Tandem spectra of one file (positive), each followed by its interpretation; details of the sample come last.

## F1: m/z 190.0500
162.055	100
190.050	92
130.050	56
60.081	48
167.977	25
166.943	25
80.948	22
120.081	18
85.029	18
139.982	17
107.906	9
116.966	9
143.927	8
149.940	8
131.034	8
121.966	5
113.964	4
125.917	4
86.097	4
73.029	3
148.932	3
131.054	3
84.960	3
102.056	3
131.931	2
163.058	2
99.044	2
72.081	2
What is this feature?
Ion C10H8NO3+, likely [M+H]+ of C10H7NO3; structure open. Retention 1.3 min.

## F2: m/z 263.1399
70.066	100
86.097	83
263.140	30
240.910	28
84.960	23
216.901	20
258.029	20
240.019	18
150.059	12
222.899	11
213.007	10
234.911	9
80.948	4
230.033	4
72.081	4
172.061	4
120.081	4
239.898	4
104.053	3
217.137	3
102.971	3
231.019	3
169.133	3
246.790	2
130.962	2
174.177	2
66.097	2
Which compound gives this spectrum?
[M+H]+ of C14H18N2O3; a weak lead is Prolylyphenylalanine, O=C(O)C(Cc1ccccc1)NC(=O)C1CCCN1 or something close to it. Retention 1.3 min.
Ranked candidates for C14H18N2O3 [M+H]+: Prolylyphenylalanine, O=C(O)C(Cc1ccccc1)NC(=O)C1CCCN1 60% | not listed 40%
Fragment ions: 70.066 C4H8N+ loss of C10H11NO3 | 86.097 C5H12N+ loss of C9H7NO3 | 263.140 C14H19N2O3+ (precursor)

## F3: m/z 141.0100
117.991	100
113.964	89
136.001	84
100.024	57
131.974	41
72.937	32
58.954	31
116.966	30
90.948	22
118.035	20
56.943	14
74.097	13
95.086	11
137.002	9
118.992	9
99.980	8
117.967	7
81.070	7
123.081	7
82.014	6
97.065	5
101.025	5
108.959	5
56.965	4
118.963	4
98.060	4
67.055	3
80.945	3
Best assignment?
Not annotated. Retention 1.3 min.

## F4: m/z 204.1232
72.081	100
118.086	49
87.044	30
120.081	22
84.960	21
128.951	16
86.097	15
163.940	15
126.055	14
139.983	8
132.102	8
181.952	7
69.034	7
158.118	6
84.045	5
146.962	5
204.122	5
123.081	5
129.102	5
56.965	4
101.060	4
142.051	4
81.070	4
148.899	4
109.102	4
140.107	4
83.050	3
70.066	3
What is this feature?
Composition C9H18NO4+; not identified further. This scan alone may not settle the call. Retention 1.2 min.
Fragment ions: 69.034 C4H5O+ loss of C5H13NO3 | 72.081 C4H10N+ loss of C5H8O4 | 84.045 C4H6NO+ loss of C5H12O3 | 86.097 C5H12N+ loss of C4H6O4 | 87.044 C4H7O2+ loss of C5H11NO2 | 101.060 C5H9O2+ loss of C4H9NO2 | 118.086 C5H12NO2+ loss of C4H6O2 | 120.081 C8H10N+ loss of CH8O4 | 123.081 C8H11O+ loss of CH7NO3 | 126.055 C6H8NO2+ loss of C3H10O2 | 132.102 C6H14NO2+ loss of C3H4O2 | 158.118 C8H16NO2+ loss of CH2O2 | 204.122 C9H18NO4+ (precursor)

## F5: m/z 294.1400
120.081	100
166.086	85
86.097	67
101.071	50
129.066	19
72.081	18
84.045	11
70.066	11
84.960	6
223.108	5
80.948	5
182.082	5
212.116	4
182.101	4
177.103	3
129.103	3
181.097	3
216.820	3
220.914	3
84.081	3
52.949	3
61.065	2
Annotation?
By mass alone: 101.071 C4H9N2O+, 86.097 C5H12N+, 84.045 C4H6NO+, 72.081 C4H10N+, 70.066 C4H8N+. Commonly read as 86.097 (leucine or isoleucine immonium), though other structures fit. Retention 1.2 min.

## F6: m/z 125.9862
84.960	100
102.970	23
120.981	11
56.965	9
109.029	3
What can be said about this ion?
Reads as calcium adduct ion (CaC3H4NO2+). Retention 1.2 min.

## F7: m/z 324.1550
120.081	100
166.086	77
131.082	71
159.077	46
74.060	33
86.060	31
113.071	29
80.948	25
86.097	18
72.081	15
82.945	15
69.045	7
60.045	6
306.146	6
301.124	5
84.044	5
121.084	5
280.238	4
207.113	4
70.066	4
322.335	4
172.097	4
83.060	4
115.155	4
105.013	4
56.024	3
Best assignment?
[M+H]+ of C15H21N3O5; a weak lead is Gly-Thr-Phe, CC(O)C(NC(=O)CN)C(=O)NC(Cc1ccccc1)C(=O)O or something close to it. Retention 1.2 min.
Ranked candidates for C15H21N3O5 [M+H]+: Gly-Thr-Phe, CC(O)C(NC(=O)CN)C(=O)NC(Cc1ccccc1)C(=O)O 60% | Thr-Gly-Phe, CC(O)C(N)C(=O)NCC(=O)NC(Cc1ccccc1)C(=O)O 5% | not listed 35%
Fragment ions: 60.045 C2H6NO+ | 69.045 C3H5N2+ | 70.066 C4H8N+ | 72.081 C4H10N+ | 74.060 C3H8NO+ | 84.044 C4H6NO+ | 86.060 C4H8NO+ | 86.097 C5H12N+ | 113.071 C5H9N2O+ | 120.081 C8H10N+ | 131.082 C5H11N2O2+ loss of C10H11NO3 | 159.077 C6H11N2O3+ loss of C9H11NO2 | 166.086 C9H12NO2+ loss of C6H10N2O3 | 172.097 C8H14NO3+ loss of C7H8N2O2 | 207.113 C11H15N2O2+ loss of C4H7NO3 | 306.146 C15H20N3O4+ loss of H2O

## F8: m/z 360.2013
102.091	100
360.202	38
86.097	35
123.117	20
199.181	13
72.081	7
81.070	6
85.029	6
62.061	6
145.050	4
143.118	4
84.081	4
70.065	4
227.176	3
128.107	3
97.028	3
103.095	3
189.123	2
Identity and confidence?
Ion C17H30NO7+, likely [M+H]+ of C17H29NO7; structure open. Retention 1.3 min.
Ranked candidates for C17H29NO7 [M+H]+: CC1(C)CC(OC(=O)CC(CC(=O)O)C(=O)O)CC(C)(C)N1CCO (in silico) 13% | not listed 87%
Fragment ions: 62.061 C2H8NO+ | 72.081 C4H10N+ | 81.070 C6H9+ | 84.081 C5H10N+ | 85.029 C4H5O2+ | 86.097 C5H12N+ | 102.091 C5H12NO+ | 123.117 C9H15+ | 145.050 C6H9O4+ | 360.202 C17H30NO7+ (precursor)

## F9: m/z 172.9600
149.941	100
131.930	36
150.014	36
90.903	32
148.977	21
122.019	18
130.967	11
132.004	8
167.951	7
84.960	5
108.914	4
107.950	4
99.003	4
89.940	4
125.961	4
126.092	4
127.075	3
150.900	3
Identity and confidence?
Likely inorganic or metal-containing ion. Retention 1.3 min.

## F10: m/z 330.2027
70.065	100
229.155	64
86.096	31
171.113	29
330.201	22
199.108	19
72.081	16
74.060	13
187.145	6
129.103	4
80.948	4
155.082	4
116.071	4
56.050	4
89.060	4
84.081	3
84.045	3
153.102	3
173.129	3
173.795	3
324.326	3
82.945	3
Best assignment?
Ion C15H28N3O5+, likely [M+H]+ of C15H27N3O5; structure open. Class: Carboxylic acids and derivatives. Retention 1.3 min.
Ranked candidates for C15H27N3O5 [M+H]+: Thr-Ile-Pro, CCC(C)C(NC(=O)C(N)C(C)O)C(=O)N1CCCC1C(=O)O 18% | Thr-Pro-Ile, CCC(C)C(NC(=O)C1CCCN1C(=O)C(N)C(C)O)C(=O)O 4% | not listed 78%
Fragment ions: 70.065 C4H8N+ | 72.081 C4H10N+ | 74.060 C3H8NO+ | 86.096 C5H12N+ | 129.103 C6H13N2O+ | 171.113 C8H15N2O2+ loss of C7H13NO3 | 187.145 C9H19N2O2+ loss of C6H9NO3 | 199.108 C9H15N2O3+ loss of C6H13NO2 | 229.155 C11H21N2O3+ loss of C4H7NO2 | 330.201 C15H28N3O5+ (precursor)

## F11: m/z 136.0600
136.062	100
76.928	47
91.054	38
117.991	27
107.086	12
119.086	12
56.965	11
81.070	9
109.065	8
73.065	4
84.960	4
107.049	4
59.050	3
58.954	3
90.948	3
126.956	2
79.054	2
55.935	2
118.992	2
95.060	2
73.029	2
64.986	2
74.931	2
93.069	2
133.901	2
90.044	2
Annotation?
Tentative composition C4H10NO4+. May be an in-source fragment. Retention 1.2 min.

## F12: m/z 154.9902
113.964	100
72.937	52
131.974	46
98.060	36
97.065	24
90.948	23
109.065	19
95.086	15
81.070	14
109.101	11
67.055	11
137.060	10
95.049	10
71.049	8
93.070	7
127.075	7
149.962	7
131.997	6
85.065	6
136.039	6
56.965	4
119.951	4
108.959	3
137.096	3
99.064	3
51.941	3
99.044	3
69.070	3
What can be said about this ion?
Reads as iron adduct ion (FeC4H7N2O+). Retention 1.2 min.

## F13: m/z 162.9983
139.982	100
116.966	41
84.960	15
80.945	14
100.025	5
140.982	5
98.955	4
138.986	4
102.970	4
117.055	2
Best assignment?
Likely inorganic or metal-containing ion. Retention 1.3 min.

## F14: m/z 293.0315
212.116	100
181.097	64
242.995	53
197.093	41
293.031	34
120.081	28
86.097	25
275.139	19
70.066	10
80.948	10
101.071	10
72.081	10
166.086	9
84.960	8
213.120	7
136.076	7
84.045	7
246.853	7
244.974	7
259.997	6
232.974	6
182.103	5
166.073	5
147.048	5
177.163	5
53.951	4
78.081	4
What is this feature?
Reads as magnesium adduct ion (MgC12H13O5S+). Retention 1.2 min.

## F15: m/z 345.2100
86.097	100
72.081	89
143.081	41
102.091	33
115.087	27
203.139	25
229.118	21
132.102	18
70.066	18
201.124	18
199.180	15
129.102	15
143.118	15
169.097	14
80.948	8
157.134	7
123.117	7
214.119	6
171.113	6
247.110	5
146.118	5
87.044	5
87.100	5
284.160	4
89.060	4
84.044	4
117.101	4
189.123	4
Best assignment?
By mass alone: 143.081 C6H11N2O2+, 123.117 C9H15+, 115.087 C5H11N2O+, 86.097 C5H12N+, 72.081 C4H10N+, 70.066 C4H8N+. Commonly read as 86.097 (leucine or isoleucine immonium), 70.066 (proline immonium), though other structures fit. Retention 1.3 min.

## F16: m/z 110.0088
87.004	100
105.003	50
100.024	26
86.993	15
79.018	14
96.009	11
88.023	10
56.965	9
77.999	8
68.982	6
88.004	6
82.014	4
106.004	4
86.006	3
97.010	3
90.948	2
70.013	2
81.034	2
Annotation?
Reads as magnesium adduct ion (MgC3H4NO2+). Retention 1.3 min.

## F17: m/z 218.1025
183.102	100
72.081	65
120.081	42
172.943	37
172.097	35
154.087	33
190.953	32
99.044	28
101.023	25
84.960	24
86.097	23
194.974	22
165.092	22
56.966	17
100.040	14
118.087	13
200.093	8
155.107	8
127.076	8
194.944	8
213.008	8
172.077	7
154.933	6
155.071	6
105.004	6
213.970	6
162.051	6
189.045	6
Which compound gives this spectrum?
Ion C9H16NO5+, likely [M+H]+ of C9H15NO5; structure open. Retention 1.3 min.
Ranked candidates for C9H15NO5 [M+H]+: 2-(3-carboxypropanoylamino)-3-methylbutanoic acid, CC(C)C(NC(=O)CCC(=O)O)C(=O)O 38% | N-(3-carboxypropanoyl)-norvaline, CCCC(NC(=O)CCC(=O)O)C(=O)O 14% | not listed 48%
Fragment ions: 72.081 C4H10N+ loss of C5H6O5 | 86.097 C5H12N+ loss of C4H4O5 | 99.044 C5H7O2+ loss of C4H9NO3 | 100.040 C4H6NO2+ loss of C5H10O3 | 101.023 C4H5O3+ loss of C5H11NO2 | 118.087 C5H12NO2+ loss of C4H4O3 | 120.081 C8H10N+ loss of CH6O5 | 127.076 C7H11O2+ loss of C2H5NO3 | 154.087 C8H12NO2+ loss of CH2O2 + H2O | 155.071 C8H11O3+ loss of CH5NO2 | 172.097 C8H14NO3+ loss of CH2O2 | 200.093 C9H14NO4+ loss of H2O

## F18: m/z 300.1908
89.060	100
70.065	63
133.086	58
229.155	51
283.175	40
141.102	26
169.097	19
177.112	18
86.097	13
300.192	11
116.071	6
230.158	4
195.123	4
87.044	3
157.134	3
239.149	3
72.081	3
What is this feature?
Tentative composition C14H26N3O4+. Retention 1.3 min.
Fragment ions: 70.065 C4H8N+ | 86.097 C5H12N+ | 116.071 C5H10NO2+ loss of C9H16N2O2 | 141.102 C7H13N2O+ loss of C7H13NO3 | 169.097 C8H13N2O2+ loss of C6H13NO2 | 229.155 C11H21N2O3+ loss of C3H5NO | 300.192 C14H26N3O4+ (precursor)

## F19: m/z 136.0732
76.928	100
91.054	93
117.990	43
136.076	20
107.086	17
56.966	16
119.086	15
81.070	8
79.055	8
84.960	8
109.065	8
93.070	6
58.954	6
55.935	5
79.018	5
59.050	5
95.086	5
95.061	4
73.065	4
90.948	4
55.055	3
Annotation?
Composition C6H11NNaO+; not identified further. This ion alone may not settle the call. Retention 1.3 min.

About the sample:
Source given for the study: environmental samples
Acquired on: Q Exactive
Preparation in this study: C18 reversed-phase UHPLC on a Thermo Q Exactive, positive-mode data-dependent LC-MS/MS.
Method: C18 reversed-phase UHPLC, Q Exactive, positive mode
Study: EMP 500 Metabolomics
Tags: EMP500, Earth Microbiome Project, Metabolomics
